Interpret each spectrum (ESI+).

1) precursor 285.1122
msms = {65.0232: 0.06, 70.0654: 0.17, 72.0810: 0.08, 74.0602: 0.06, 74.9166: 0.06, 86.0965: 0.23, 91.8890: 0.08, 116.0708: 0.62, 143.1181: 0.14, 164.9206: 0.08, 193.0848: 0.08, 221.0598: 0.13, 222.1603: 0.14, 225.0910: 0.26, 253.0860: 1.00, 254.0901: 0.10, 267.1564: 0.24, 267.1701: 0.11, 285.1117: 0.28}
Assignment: Mass differences fit CH4O to 253.0860, C2H4O2 to 225.0910. Low-mass fragments fit 143.1181 C7H15N2O+, 116.0708 C5H10NO2+, 86.0965 C5H12N+, 74.0602 C3H8NO+, 72.0810 C4H10N+, 70.0654 C4H8N+. Eluted at 122 s.

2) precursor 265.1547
msms = {55.0547: (0.05, "C4H7+"), 72.0810: (1.00, "C4H10N+ (C10H11NO3 lost)"), 73.0844: 0.04, 120.0810: (0.12, "C8H10N+ (C6H11NO3 lost)"), 148.8333: 0.02, 166.0864: (0.16, "C9H12NO2+ (C5H9NO lost)"), 265.1544: (0.05, "C14H21N2O3+ precursor")}
Assignment: Tentatively Valylphenylalanine, CC(C)C(N)C(=O)NC(Cc1ccccc1)C(=O)O or a related isomer (C14H20N2O3, [M+H]+). (p = 0.58). Eluted at 121 s.
Chance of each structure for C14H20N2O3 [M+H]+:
- Valylphenylalanine, CC(C)C(N)C(=O)NC(Cc1ccccc1)C(=O)O: 58%
- something else: 42%

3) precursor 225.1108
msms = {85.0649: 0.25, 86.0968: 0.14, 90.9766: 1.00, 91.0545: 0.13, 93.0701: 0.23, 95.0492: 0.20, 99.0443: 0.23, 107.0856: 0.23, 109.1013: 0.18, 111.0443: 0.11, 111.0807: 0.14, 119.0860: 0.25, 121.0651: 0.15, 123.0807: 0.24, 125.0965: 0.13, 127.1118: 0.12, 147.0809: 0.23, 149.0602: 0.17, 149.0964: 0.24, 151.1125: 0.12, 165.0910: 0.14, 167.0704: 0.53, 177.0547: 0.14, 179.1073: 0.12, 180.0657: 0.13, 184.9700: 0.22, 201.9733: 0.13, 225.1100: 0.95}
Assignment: Low-mass fragments fit 149.0964 C10H13O+, 127.1118 C8H15O+, 125.0965 C8H13O+, 123.0807 C8H11O+, 121.0651 C8H9O+, 119.0860 C9H11+, 111.0807 C7H11O+, 111.0443 C6H7O2+, 109.1013 C8H13+, 107.0856 C8H11+, 99.0443 C5H7O2+, 95.0492 C6H7O+, 93.0701 C7H9+, 91.0545 C7H7+, 86.0968 C5H12N+, 85.0649 C5H9O+. Eluted at 121 s.

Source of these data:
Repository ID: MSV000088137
